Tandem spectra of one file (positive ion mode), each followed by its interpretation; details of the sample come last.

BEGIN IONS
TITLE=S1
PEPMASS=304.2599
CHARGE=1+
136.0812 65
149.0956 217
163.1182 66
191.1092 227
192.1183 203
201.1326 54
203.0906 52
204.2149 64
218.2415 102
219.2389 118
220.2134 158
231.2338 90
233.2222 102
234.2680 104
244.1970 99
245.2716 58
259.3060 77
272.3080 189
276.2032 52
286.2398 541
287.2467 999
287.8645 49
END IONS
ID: Composition C18H35NNaO+; not identified further. Another ion of the same compound would help confirm this. Much of the strong signal is not assigned to this ion. Retention time: 1462 s.

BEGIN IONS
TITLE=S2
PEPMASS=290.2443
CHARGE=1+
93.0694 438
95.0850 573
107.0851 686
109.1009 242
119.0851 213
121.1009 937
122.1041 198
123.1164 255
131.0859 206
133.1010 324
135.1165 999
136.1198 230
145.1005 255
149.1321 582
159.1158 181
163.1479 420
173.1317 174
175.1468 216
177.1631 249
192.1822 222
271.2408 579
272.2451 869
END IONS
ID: Small ions: 123.1164 C9H15+, 109.1009 C8H13+, 95.0850 C7H11+. Retention time: 1440 s.

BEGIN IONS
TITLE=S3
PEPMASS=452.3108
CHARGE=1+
155.0102 35
280.2995 999 C19H38N+
298.3099 350 C19H40NO+
378.2764 109 C19H41NO4P+
434.3025 134 C22H45NO5P+
452.3128 115 precursor
END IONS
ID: A weak lead: LPE O-17:1, C22H46NO6P, [M+H]+. This scan alone may not settle the call. Retention time: 1445 s.

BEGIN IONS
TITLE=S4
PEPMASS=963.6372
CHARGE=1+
341.3334 144
464.3826 214
482.3754 999 C28H53NO3P+
END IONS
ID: Tentative composition C46H97N2O14P2+. Another ion of the same compound would help confirm this. Retention time: 1465 s.

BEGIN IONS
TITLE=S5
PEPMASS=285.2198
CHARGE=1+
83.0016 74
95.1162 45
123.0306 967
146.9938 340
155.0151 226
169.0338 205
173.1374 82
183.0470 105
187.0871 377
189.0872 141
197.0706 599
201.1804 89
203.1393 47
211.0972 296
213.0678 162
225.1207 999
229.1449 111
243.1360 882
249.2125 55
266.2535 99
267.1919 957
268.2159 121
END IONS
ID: Tentative composition C20H29O+. This scan alone may not settle the call. Much of the strong signal is not assigned to this ion. Retention time: 1443 s.

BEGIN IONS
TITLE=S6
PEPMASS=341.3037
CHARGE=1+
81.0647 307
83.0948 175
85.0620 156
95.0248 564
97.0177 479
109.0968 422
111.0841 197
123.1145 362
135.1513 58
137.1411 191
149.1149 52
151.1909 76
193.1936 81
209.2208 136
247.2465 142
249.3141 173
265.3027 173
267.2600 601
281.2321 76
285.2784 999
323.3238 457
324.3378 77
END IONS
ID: Tentative composition C21H41O3+. Retention time: 1467 s.

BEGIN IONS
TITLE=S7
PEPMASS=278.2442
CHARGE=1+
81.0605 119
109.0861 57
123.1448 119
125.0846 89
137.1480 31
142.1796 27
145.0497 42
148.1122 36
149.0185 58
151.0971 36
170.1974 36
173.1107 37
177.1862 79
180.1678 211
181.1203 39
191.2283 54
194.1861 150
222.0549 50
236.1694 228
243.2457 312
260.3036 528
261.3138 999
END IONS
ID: Tentative composition C16H33NNaO+. Another ion of the same compound would help confirm this. Much of the strong signal is not assigned to this ion. Retention time: 1418 s.

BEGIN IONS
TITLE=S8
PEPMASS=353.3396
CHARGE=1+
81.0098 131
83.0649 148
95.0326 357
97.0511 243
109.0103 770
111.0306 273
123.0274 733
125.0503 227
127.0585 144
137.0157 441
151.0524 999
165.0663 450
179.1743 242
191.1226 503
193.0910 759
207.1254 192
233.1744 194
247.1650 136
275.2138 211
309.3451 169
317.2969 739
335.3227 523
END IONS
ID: Composition C23H45O2+; not identified further. This scan alone may not settle the call. Much of the strong signal is not assigned to this ion. Retention time: 1432 s.

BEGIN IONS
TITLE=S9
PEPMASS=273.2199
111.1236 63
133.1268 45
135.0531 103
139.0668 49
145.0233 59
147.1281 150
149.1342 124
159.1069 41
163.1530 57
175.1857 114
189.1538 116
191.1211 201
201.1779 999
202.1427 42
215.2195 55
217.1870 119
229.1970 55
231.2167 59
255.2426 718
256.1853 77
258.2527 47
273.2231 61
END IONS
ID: Tentative composition C19H29O+. Possibly formed in the source. Much of the strong signal is not assigned to this ion. Retention time: 1451 s.

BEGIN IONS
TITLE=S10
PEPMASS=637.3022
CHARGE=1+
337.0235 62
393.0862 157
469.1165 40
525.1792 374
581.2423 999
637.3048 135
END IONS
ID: Neutral losses: C4H8 to 581.2423. Candidate ion formulas, none certain: C27H50NaO15+ (score 0.62, explains 100%). Top candidate: [M+Na]+ of C27H50O15. If C27H50NaO15+: peaks explained: 581.2423 C23H42NaO15+, 525.1792 C19H34NaO15+, 393.0862 C11H21O15+, 337.0235 C7H13O15+. Retention time: 1436 s.

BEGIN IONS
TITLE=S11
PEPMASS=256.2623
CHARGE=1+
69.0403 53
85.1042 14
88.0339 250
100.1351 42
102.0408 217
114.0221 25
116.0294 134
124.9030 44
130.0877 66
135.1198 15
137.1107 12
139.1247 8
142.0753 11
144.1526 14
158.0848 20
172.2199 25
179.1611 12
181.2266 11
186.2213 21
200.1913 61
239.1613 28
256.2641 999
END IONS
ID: Tentative composition C16H34NO+. Retention time: 1418 s.

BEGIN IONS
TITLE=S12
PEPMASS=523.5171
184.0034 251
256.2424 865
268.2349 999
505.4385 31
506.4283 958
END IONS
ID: Tentative composition C33H67N2O2+. This scan alone may not settle the call. Much of the strong signal is not assigned to this ion. Retention time: 1438 s.

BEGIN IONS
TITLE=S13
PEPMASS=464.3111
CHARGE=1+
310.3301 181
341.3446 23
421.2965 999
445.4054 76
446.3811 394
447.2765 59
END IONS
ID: Ion C23H47NO6P+, likely [M+H]+ of C23H46NO6P; structure open. Likely class: Glycerophospholipids. This scan alone may not settle the call. Retention time: 1464 s.

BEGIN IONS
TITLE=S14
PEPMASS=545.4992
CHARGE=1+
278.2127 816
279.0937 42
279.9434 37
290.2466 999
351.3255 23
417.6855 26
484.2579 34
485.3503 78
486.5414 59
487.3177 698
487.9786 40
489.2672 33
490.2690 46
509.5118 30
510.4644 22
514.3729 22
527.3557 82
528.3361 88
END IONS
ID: Tentative composition C33H66N2NaO2+. Another ion of the same compound would help confirm this. Retention time: 1449 s.

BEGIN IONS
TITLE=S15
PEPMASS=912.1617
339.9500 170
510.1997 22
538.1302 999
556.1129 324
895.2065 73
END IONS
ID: [M+H]+ of C27H44N7O20P3S; best candidate, uncertain: 3-Hydroxy-3-methylglutaryl-CoA, CC(O)(CC(=O)O)CC(=O)SCCNC(=O)CCNC(=O)C(O)C(C)(C)COP(=O)(O)OP(=O)(O)OCC1OC(n2cnc3c(N)ncnc32)C(O)C1OP(=O)(O)O. Retention time: 1445 s.
Candidates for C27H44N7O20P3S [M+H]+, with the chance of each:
- 0.54 3-Hydroxy-3-methylglutaryl-CoA, CC(O)(CC(=O)O)CC(=O)SCCNC(=O)CCNC(=O)C(O)C(C)(C)COP(=O)(O)OP(=O)(O)OCC1OC(n2cnc3c(N)ncnc32)C(O)C1OP(=O)(O)O
- 0.46 something else

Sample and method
Source: Homo sapiens
Instrument: LTQ Orbitrap Velos
Preparation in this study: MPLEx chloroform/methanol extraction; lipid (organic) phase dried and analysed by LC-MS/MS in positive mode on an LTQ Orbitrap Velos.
Method: lipidomics, positive mode
Time: 7 hours
Treatment: icMERS-CoV infection
Material: Calu-3 2B4 cells
Data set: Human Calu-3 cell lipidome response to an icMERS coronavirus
